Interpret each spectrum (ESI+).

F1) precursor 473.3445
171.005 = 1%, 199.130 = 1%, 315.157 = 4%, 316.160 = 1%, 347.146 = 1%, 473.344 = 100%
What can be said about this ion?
Ion formula C24H50NaO7+; adduct and structure open. This ion alone may not settle the call. tR 1190 s.

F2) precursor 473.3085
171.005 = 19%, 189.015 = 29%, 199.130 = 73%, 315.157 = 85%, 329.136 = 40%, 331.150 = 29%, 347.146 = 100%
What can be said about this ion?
Ion formula C23H46NaO8+; adduct and structure open. This ion alone may not settle the call. tR 1175 s.

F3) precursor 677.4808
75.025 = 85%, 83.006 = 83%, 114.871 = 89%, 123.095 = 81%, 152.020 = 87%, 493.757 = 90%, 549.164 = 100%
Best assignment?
Ion formula C34H70NaO11+; adduct and structure open. This ion alone may not settle the call. tR 1206 s.

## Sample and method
Acquired on: Q Exactive
Run details: run type: blank
Study: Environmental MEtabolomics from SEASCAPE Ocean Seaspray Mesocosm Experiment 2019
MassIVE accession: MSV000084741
